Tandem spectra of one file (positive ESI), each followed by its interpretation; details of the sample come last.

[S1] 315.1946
81.0699 ... 0.339 "C6H9+",
93.0699 ... 0.128 "C7H9+",
95.0855 ... 0.185 "C7H11+",
105.0699 ... 0.167 "C8H9+",
107.0855 ... 0.319 "C8H11+",
109.1012 ... 0.158 "C8H13+",
119.0857 ... 0.140 "C9H11+ (loss of C11H16O3)",
121.1013 ... 0.176 "C9H13+ (loss of C11H14O3)",
131.0856 ... 0.242 "C10H11+ (loss of C10H16O3)",
133.1013 ... 0.346 "C10H13+ (loss of C10H14O3)",
145.1012 ... 0.220 "C11H13+ (loss of C9H14O3)",
147.0806 ... 0.163 "C10H11O+ (loss of C10H16O2)",
147.1168 ... 0.154 "C11H15+ (loss of C9H12O3)",
148.0755 ... 0.401,
157.1010 ... 0.188 "C12H13+ (loss of C8H14O3)",
159.1168 ... 0.258 "C12H15+ (loss of C8H12O3)",
171.1169 ... 0.134 "C13H15+ (loss of C7H12O3)",
195.1170 ... 0.282 "C15H15+ (loss of C5H12O3)",
197.1328 ... 0.176 "C15H17+ (loss of C5H10O3)",
209.1326 ... 0.174 "C16H17+ (loss of C4H10O3)",
211.1483 ... 0.169 "C16H19+ (loss of C4H8O3)",
215.1794 ... 0.316 "C16H23+ (loss of C4H4O3)",
229.1334 ... 1.000,
251.1790 ... 0.654 "C19H23+ (loss of CH2O2 + H2O)",
252.1825 ... 0.176,
253.1949 ... 0.173 "C19H25+ (loss of CH2O3)",
255.1481 ... 0.122,
257.1280 ... 0.450,
269.1895 ... 0.439 "C19H25O+ (loss of CH2O2)",
271.1434 ... 0.477,
289.1538 ... 0.575,
297.1842 ... 0.573 "C20H25O2+ (loss of H2O)",
298.1873 ... 0.142,
299.1380 ... 0.400,
299.1991 ... 0.173,
315.1949 ... 0.905 "precursor"
Result: The ion is C20H27O3+. Retention time: 3.2 min.

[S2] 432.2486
69.0702 ... 0.061 "C5H9+",
70.0654 ... 0.060 "C4H8N+",
81.0700 ... 0.108 "C6H9+",
86.0965 ... 0.270 "C5H12N+",
95.0855 ... 0.080 "C7H11+",
99.0805 ... 0.106 "C6H11O+",
107.0857 ... 0.091 "C8H11+",
109.1013 ... 0.154 "C8H13+",
121.1014 ... 0.064 "C9H13+",
126.0222 ... 0.109,
133.1015 ... 0.076 "C10H13+",
145.1033 ... 0.077,
147.1170 ... 0.064 "C11H15+",
166.0862 ... 0.196 "C9H12NO2+",
180.1019 ... 0.206 "C10H14NO2+",
193.0974 ... 0.620 "C10H13N2O2+",
194.1040 ... 0.082,
205.0977 ... 0.057 "C11H13N2O2+",
253.1949 ... 0.079 "C19H25+ (loss of C4H9N3O5)",
261.1599 ... 0.077 "C15H21N2O2+ (loss of C8H13NO3)",
263.1750 ... 0.396 "C15H23N2O2+ (loss of C8H11NO3)",
264.1796 ... 0.081,
271.2050 ... 0.167 "C19H27O+ (loss of C4H7N3O4)",
273.2255 ... 0.069,
289.1537 ... 0.133 "C16H21N2O3+ (loss of C7H13NO2)",
289.2146 ... 0.057,
301.1540 ... 0.095 "C17H21N2O3+ (loss of C6H13NO2)",
303.1690 ... 0.065 "C17H23N2O3+ (loss of C6H11NO2)",
307.1643 ... 0.215 "C16H23N2O4+ (loss of C7H11NO)",
308.1175 ... 0.151,
308.1720 ... 1.000 "C16H24N2O4+•",
309.1758 ... 0.207,
319.1646 ... 0.229 "C17H23N2O4+ (loss of C6H11NO)",
320.1686 ... 0.058,
415.3212 ... 0.069,
432.2493 ... 0.740 "precursor"
Result: Ion formula probably C23H34N3O5+. This ion alone may not settle the call. Retention time: 3.1 min.

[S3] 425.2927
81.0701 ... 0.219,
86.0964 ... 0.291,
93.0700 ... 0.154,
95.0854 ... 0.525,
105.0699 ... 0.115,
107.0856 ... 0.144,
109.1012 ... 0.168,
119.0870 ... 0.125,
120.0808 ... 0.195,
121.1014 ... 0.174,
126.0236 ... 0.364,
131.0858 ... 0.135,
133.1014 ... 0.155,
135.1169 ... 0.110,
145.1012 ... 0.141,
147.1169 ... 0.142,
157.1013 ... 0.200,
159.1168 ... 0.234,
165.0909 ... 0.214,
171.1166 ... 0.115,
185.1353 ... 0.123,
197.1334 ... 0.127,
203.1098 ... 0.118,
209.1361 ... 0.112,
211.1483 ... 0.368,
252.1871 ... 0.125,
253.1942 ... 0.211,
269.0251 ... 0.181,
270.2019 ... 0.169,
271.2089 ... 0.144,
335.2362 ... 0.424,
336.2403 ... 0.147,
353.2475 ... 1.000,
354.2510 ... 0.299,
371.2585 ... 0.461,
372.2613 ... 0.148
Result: Fragments with one fitting formula: 171.1166 C13H15+, 159.1168 C12H15+, 157.1013 C12H13+, 147.1169 C11H15+, 145.1012 C11H13+, 135.1169 C10H15+, 133.1014 C10H13+, 131.0858 C10H11+, 121.1014 C9H13+, 120.0808 C8H10N+, 109.1012 C8H13+, 107.0856 C8H11+, 105.0699 C8H9+, 95.0854 C7H11+, 93.0700 C7H9+, 86.0964 C5H12N+, 81.0701 C6H9+. Commonly read as 120.0808 (phenylalanine immonium), 86.0964 (leucine or isoleucine immonium), though other structures fit. Formula: undetermined. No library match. Retention time: 3.1 min.

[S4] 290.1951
60.0448 ... 0.450,
61.0400 ... 0.309,
67.0545 ... 0.211 "C5H7+",
69.0701 ... 0.293 "C5H9+",
79.0544 ... 0.194 "C6H7+",
81.0700 ... 0.438 "C6H9+",
91.0541 ... 0.268 "C7H7+ (loss of C7H21NO5)",
93.0699 ... 0.350 "C7H9+ (loss of C7H19NO5)",
95.0855 ... 0.412 "C7H11+ (loss of C7H17NO5)",
105.0700 ... 0.406 "C8H9+ (loss of C6H19NO5)",
107.0855 ... 0.300 "C8H11+ (loss of C6H17NO5)",
109.1011 ... 0.246 "C8H13+ (loss of C6H15NO5)",
117.0699 ... 0.162 "C9H9+ (loss of C5H19NO5)",
119.0856 ... 0.346 "C9H11+ (loss of C5H17NO5)",
121.0649 ... 0.164 "C8H9O+ (loss of C6H19NO4)",
121.1015 ... 0.310 "C9H13+ (loss of C5H15NO5)",
131.0857 ... 0.326 "C10H11+ (loss of C4H17NO5)",
133.1013 ... 0.341 "C10H13+ (loss of C4H15NO5)",
135.0805 ... 0.277 "C9H11O+ (loss of C5H17NO4)",
135.1171 ... 0.164 "C10H15+ (loss of C4H13NO5)",
143.0856 ... 0.211 "C11H11+ (loss of C3H17NO5)",
145.1013 ... 0.293 "C11H13+ (loss of C3H15NO5)",
147.0805 ... 0.430 "C10H11O+ (loss of C4H17NO4)",
147.1168 ... 0.222 "C11H15+ (loss of C3H13NO5)",
149.0961 ... 0.247 "C10H13O+ (loss of C4H15NO4)",
157.1014 ... 0.234 "C12H13+ (loss of C2H15NO5)",
159.1167 ... 0.177 "C12H15+ (loss of C2H13NO5)",
161.0962 ... 0.231 "C11H13O+ (loss of C3H15NO4)",
166.0862 ... 1.000,
171.1171 ... 0.203 "C13H15+ (loss of CH13NO5)",
227.1433 ... 0.342,
227.1832 ... 0.180,
231.1744 ... 0.170,
245.1532 ... 0.290,
269.1219 ... 0.211,
273.1890 ... 0.596
Result: Ion formula probably C14H28NO5+. A better scan would help confirm this. Retention time: 3.1 min.

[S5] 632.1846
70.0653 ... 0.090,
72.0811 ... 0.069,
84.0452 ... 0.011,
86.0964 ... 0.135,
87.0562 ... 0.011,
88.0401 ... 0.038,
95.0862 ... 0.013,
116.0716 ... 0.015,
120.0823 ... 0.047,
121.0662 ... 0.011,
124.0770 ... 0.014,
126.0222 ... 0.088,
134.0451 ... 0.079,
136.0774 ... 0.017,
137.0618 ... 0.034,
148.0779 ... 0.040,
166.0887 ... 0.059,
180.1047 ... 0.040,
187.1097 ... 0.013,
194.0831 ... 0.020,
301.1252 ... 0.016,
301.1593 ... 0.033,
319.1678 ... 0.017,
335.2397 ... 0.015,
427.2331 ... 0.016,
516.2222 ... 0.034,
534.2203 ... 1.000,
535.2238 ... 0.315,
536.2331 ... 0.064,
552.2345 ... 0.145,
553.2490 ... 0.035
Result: Fragments with one fitting formula: 86.0964 C5H12N+, 72.0811 C4H10N+, 70.0653 C4H8N+. Formula: undetermined. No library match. Retention time: 3.0 min.

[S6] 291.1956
67.0545 ... 0.150 "C5H7+",
69.0701 ... 0.137 "C5H9+",
71.0858 ... 0.178 "C5H11+",
79.0545 ... 0.115 "C6H7+",
81.0700 ... 0.278 "C6H9+",
91.0542 ... 0.204 "C7H7+",
93.0698 ... 0.228 "C7H9+ (loss of C11H18O3)",
95.0491 ... 0.152 "C6H7O+ (loss of C12H20O2)",
95.0855 ... 0.223 "C7H11+ (loss of C11H16O3)",
99.0803 ... 0.157 "C6H11O+ (loss of C12H16O2)",
105.0699 ... 0.177 "C8H9+ (loss of C10H18O3)",
107.0490 ... 0.100 "C7H7O+ (loss of C11H20O2)",
107.0855 ... 0.178 "C8H11+ (loss of C10H16O3)",
109.0648 ... 0.119 "C7H9O+ (loss of C11H18O2)",
109.1013 ... 0.138 "C8H13+ (loss of C10H14O3)",
119.0856 ... 0.175 "C9H11+ (loss of C9H16O3)",
121.0650 ... 0.127 "C8H9O+ (loss of C10H18O2)",
121.1013 ... 0.107 "C9H13+ (loss of C9H14O3)",
123.0806 ... 0.243 "C8H11O+ (loss of C10H16O2)",
131.0859 ... 0.142 "C10H11+ (loss of C8H16O3)",
133.1013 ... 0.167 "C10H13+ (loss of C8H14O3)",
145.1012 ... 0.142 "C11H13+ (loss of C7H14O3)",
147.1188 ... 0.105,
149.0965 ... 0.107 "C10H13O+ (loss of C8H14O2)",
151.0755 ... 0.103 "C9H11O2+ (loss of C9H16O)",
151.1118 ... 0.375 "C10H15O+ (loss of C8H12O2)",
159.1169 ... 0.150 "C12H15+ (loss of C6H12O3)",
166.0862 ... 1.000,
175.1143 ... 0.145,
177.1273 ... 0.142 "C12H17O+ (loss of C6H10O2)",
193.1232 ... 0.125 "C12H17O2+ (loss of C6H10O)",
227.1431 ... 0.166 "C16H19O+ (loss of C2H8O2)",
245.1535 ... 0.101 "C16H21O2+ (loss of C2H6O)",
273.1888 ... 0.159,
275.1996 ... 0.214,
291.1995 ... 0.261
Result: The ion is C18H27O3+. Retention time: 3.0 min.

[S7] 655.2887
86.0966 ... 0.042 "C5H12N+",
95.0866 ... 0.030,
107.0857 ... 0.034,
119.0869 ... 0.025,
126.0221 ... 0.378 "C2H8NO3S+",
145.1011 ... 0.032,
157.1031 ... 0.027,
159.1170 ... 0.049 "C12H15+",
161.1344 ... 0.029,
166.0885 ... 0.027,
185.1330 ... 0.032,
199.1486 ... 0.073 "C15H19+",
208.0640 ... 0.130 "C7H14NO4S+",
209.1326 ... 0.143,
211.1508 ... 0.027,
213.1638 ... 0.066 "C16H21+",
225.1648 ... 0.031,
227.1431 ... 0.134 "C16H19O+",
227.1827 ... 0.058 "C14H27S+",
229.1628 ... 0.026,
241.1952 ... 0.045 "C18H25+",
257.1322 ... 0.044,
295.2449 ... 0.030,
303.1349 ... 0.046 "C16H19N2O4+",
319.2415 ... 0.213,
320.2443 ... 0.056,
337.2520 ... 0.453,
338.2561 ... 0.110,
410.1730 ... 0.040,
462.1764 ... 0.026,
462.2673 ... 1.000,
463.2710 ... 0.319,
464.2698 ... 0.046,
480.2783 ... 0.264,
481.2818 ... 0.070,
498.2888 ... 0.077
Result: C28H51N2O11S2+; most likely C28H47NO11S2 as [M+NH4]+. No structure assigned. Class: Steroids and steroid derivatives. Retention time: 3.1 min.

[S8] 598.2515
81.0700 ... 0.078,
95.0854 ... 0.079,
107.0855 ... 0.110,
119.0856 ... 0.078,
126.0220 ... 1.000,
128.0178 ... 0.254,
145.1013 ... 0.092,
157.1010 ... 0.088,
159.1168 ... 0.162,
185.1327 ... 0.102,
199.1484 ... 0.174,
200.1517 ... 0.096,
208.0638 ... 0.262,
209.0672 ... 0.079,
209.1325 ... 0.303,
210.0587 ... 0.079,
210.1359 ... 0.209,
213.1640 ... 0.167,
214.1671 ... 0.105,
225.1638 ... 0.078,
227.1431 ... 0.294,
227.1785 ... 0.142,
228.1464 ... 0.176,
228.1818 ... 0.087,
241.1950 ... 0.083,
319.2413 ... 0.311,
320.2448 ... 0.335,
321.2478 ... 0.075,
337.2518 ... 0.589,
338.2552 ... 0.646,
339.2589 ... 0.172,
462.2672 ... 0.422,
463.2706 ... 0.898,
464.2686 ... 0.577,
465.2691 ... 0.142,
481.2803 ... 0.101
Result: Fragments with one fitting formula: 159.1168 C12H15+, 157.1010 C12H13+, 145.1013 C11H13+, 119.0856 C9H11+, 107.0855 C8H11+, 95.0854 C7H11+, 81.0700 C6H9+. Formula: undetermined. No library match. Retention time: 3.1 min.

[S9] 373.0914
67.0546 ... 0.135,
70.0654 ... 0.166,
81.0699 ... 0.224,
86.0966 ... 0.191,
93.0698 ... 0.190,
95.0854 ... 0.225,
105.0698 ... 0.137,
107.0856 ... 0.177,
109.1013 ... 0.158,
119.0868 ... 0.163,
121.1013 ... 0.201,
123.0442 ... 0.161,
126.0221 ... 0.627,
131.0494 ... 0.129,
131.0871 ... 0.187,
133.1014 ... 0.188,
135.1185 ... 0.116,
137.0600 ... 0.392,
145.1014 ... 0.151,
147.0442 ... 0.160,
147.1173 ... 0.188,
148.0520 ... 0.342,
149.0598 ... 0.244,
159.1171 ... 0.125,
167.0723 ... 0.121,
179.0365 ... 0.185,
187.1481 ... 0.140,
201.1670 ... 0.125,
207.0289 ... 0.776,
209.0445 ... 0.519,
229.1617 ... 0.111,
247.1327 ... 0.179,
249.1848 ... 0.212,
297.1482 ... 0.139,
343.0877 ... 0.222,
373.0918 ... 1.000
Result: Fragments with one fitting formula: 159.1171 C12H15+, 147.1173 C11H15+, 145.1014 C11H13+, 133.1014 C10H13+, 121.1013 C9H13+, 109.1013 C8H13+, 107.0856 C8H11+, 105.0698 C8H9+, 95.0854 C7H11+, 93.0698 C7H9+, 86.0966 C5H12N+, 81.0699 C6H9+, 70.0654 C4H8N+, 67.0546 C5H7+. Commonly read as 86.0966 (leucine or isoleucine immonium), 70.0654 (proline immonium), though other structures fit. Ranked ion formulas (unconfirmed): C17H17ClF3N2O2+, score 0.15. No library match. Retention time: 3.0 min.

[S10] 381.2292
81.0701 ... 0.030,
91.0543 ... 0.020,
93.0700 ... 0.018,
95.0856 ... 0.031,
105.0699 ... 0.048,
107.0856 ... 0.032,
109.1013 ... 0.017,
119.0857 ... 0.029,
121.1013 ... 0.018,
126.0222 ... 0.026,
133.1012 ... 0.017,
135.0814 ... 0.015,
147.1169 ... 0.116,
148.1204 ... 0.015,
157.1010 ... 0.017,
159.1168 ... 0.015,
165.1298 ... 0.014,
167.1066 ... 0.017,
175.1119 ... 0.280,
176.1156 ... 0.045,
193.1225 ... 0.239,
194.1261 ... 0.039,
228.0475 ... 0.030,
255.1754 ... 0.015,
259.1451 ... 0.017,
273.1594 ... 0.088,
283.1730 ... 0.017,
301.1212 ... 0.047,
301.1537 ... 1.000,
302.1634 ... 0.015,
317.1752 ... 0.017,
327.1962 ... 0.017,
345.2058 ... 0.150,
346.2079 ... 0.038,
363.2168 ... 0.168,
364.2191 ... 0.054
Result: The ion is C21H33O6+. Much of the strong signal is not assigned to this ion. Retention time: 3.2 min.

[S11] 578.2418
81.0699 ... 0.088 "C6H9+",
85.0648 ... 0.060 "C5H9O+",
86.0965 ... 0.076 "C5H12N+",
93.0709 ... 0.060 "C7H9+",
95.0855 ... 0.075 "C7H11+",
105.0699 ... 0.065 "C8H9+",
107.0856 ... 0.132 "C8H11+",
109.1015 ... 0.059 "C8H13+",
119.0857 ... 0.070 "C9H11+",
126.0221 ... 0.899 "C2H8NO3S+",
131.0856 ... 0.058 "C10H11+",
133.1014 ... 0.090 "C10H13+",
145.1015 ... 0.093 "C11H13+",
147.1170 ... 0.092 "C11H15+",
157.1033 ... 0.079,
159.1169 ... 0.180 "C12H15+",
161.1324 ... 0.062 "C12H17+",
171.1174 ... 0.063 "C13H15+",
185.1330 ... 0.072 "C14H17+",
199.1484 ... 0.177 "C15H19+",
208.0638 ... 0.199 "C7H14NO4S+",
209.1326 ... 0.254 "C16H17+",
211.1515 ... 0.097 "C13H23S+",
213.1640 ... 0.171 "C16H21+",
225.1638 ... 0.103 "C17H21+",
227.1432 ... 0.228 "C16H19O+",
227.1830 ... 0.124 "C14H27S+",
229.1591 ... 0.063 "C16H21O+",
241.1989 ... 0.072 "C15H29S+",
319.2416 ... 0.316 "C24H31+",
320.2445 ... 0.113,
337.2521 ... 0.644 "C24H33O+",
338.2548 ... 0.184,
462.2673 ... 1.000 "C22H40NO9+ (loss of C4H4S2)",
463.2708 ... 0.333,
464.2797 ... 0.064
Result: [M+H-H2O]+ of C26H45NO10S2; a weak lead is 3-Sulfocholyltaurine, CC(CCC(=O)NCCS(=O)(=O)O)C1CCC2C3C(O)CC4CC(OS(=O)(=O)O)CCC4(C)C3CC(O)C12C or something close to it. Class: Steroids and steroid derivatives. Retention time: 3.1 min.
Chance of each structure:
- 3-Sulfocholyltaurine, CC(CCC(=O)NCCS(=O)(=O)O)C1CCC2C3C(O)CC4CC(OS(=O)(=O)O)CCC4(C)C3CC(O)C12C as [M+H-H2O]+ (0.20)
- CC(CCC(=O)NCCS(=O)(=O)O)C1CCC2C3C(OS(=O)(=O)O)CC4CC(O)CCC4(C)C3CC(O)C12C as [M+H-H2O]+ (0.07)
- CC(CCC(=O)NCCS(=O)(=O)O)C1CCC2C3C(O)C=C4CC(OS(=O)(=O)O)CCC4(C)C3CCC12C as [M+H]+ (0.06)
- none of these (0.67)

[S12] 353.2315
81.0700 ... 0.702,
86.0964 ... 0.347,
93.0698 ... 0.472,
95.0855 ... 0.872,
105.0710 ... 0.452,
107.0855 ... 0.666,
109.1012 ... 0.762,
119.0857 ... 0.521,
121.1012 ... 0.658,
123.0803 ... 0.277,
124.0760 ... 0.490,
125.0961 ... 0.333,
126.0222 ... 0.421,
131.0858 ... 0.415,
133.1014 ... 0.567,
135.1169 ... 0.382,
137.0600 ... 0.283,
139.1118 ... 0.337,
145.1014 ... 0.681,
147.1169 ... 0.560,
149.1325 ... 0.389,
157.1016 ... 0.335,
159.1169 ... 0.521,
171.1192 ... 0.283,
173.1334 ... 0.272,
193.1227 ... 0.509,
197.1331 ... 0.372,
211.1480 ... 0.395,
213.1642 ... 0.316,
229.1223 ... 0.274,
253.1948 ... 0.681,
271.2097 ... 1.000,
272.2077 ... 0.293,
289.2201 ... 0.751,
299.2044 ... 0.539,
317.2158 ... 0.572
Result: Fragments with one fitting formula: 173.1334 C13H17+, 159.1169 C12H15+, 157.1016 C12H13+, 149.1325 C11H17+, 147.1169 C11H15+, 145.1014 C11H13+, 135.1169 C10H15+, 133.1014 C10H13+, 131.0858 C10H11+, 121.1012 C9H13+, 119.0857 C9H11+, 109.1012 C8H13+, 107.0855 C8H11+, 105.0710 C8H9+, 95.0855 C7H11+, 93.0698 C7H9+, 86.0964 C5H12N+, 81.0700 C6H9+. Commonly read as 86.0964 (leucine or isoleucine immonium), though other structures fit. Formula: undetermined. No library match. Retention time: 3.0 min.

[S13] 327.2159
67.0545 ... 0.389 "C5H7+",
69.0701 ... 0.322 "C5H9+",
72.0811 ... 0.302,
79.0544 ... 0.310 "C6H7+",
81.0700 ... 0.761 "C6H9+",
83.0857 ... 0.317 "C6H11+",
93.0699 ... 0.591 "C7H9+",
95.0856 ... 0.646 "C7H11+",
97.0648 ... 0.281 "C6H9O+",
105.0699 ... 0.450 "C8H9+",
107.0856 ... 0.522 "C8H11+",
109.1012 ... 0.359 "C8H13+",
119.0857 ... 0.485 "C9H11+",
121.1013 ... 0.343 "C9H13+",
123.0806 ... 0.289 "C8H11O+",
125.0963 ... 0.541 "C8H13O+",
131.0856 ... 0.285 "C10H11+ (loss of C8H20O5)",
133.1013 ... 0.349 "C10H13+ (loss of C8H18O5)",
135.0807 ... 0.341 "C9H11O+ (loss of C9H20O4)",
145.1013 ... 0.248 "C11H13+ (loss of C7H18O5)",
147.0805 ... 0.284 "C10H11O+ (loss of C8H20O4)",
147.1171 ... 0.506 "C11H15+ (loss of C7H16O5)",
149.0962 ... 0.362 "C10H13O+ (loss of C8H18O4)",
151.0756 ... 0.343 "C9H11O2+ (loss of C9H20O3)",
159.1167 ... 0.261 "C12H15+ (loss of C6H16O5)",
161.0981 ... 0.396,
161.1323 ... 0.397 "C12H17+ (loss of C6H14O5)",
168.1019 ... 1.000,
182.1181 ... 0.354,
203.1431 ... 0.305,
213.1274 ... 0.247 "C15H17O+ (loss of C3H14O4)",
265.1578 ... 0.405,
273.1846 ... 0.376 "C18H25O2+ (loss of 3 H2O)",
283.1688 ... 0.671,
291.1945 ... 0.803 "C18H27O3+ (loss of 2 H2O)",
311.1678 ... 0.270
Result: C18H31O5+; most likely C18H30O5 as [M+H]+. No structure assigned. Retention time: 3.1 min.

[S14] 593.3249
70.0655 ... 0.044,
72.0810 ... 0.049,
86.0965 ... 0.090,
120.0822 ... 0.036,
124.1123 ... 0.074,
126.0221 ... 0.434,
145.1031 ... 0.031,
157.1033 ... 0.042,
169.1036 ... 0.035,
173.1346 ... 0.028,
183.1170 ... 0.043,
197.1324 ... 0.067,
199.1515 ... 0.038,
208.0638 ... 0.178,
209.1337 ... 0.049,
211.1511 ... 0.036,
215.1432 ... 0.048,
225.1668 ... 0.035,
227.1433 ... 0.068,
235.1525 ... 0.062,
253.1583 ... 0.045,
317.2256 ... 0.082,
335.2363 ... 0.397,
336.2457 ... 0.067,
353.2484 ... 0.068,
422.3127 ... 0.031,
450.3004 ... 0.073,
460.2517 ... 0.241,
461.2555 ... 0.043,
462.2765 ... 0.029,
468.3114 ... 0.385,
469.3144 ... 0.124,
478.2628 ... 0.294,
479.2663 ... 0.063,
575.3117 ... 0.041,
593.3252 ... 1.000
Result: Fragments with one fitting formula: 124.1123 C8H14N+, 86.0965 C5H12N+, 72.0810 C4H10N+, 70.0655 C4H8N+. Commonly read as 86.0965 (leucine or isoleucine immonium), though other structures fit. Ranked ion formulas (unconfirmed): C31H49N2O7S+, score 0.23. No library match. Retention time: 3.2 min.

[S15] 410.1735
81.0700 ... 0.014,
86.0965 ... 0.011,
95.0853 ... 0.015,
103.0392 ... 0.017,
107.0854 ... 0.013,
109.1010 ... 0.011,
119.0855 ... 0.010,
120.0809 ... 0.015,
121.1013 ... 0.014,
124.0758 ... 0.014,
125.0962 ... 0.010,
126.0221 ... 0.045 "C2H8NO3S+",
134.0966 ... 0.011,
148.0757 ... 0.016,
189.1119 ... 0.010,
230.1421 ... 0.012,
231.1495 ... 0.043 "C14H19N2O+ (loss of C5H9NO4S)",
243.1488 ... 1.000 "C15H19N2O+ (loss of C4H9NO4S)",
244.1521 ... 0.177,
245.1547 ... 0.013,
257.1641 ... 0.015,
267.1488 ... 0.020,
285.1589 ... 0.520 "C17H21N2O2+ (loss of C2H7NO3S)",
286.1623 ... 0.109,
287.1072 ... 0.014,
287.1643 ... 0.013,
410.1735 ... 0.140 "precursor"
Result: Ion formula probably C19H28N3O5S+. Retention time: 3.1 min.

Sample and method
Source: Mus musculus
Acquired on: Q-Exactive
Preparation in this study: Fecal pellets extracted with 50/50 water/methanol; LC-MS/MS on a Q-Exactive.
Study design: Fecal pellets were collected repeatedly over several weeks from male LDLR knockout mice on a high-fat diet. Mice were housed either in a chamber with intermittent hypoxia (IHH) or on the counter in room air, with different exposure durations. The study looks at how the exposure changes the fecal metabolome over time.
Genotype: LDLR knockout
Extract: 50/50 water/methanol
Treatment: intermittent hypoxia (IHH)
Medium: high-fat diet
Setting: In chamber
Material: feces
Time: collection 11
Latitude and longitude as deposited: 32.84 N, 117.26 W
Dose: 6 weeks
Cage: 5
Data set: Mouse Fecal Metabolites
MassIVE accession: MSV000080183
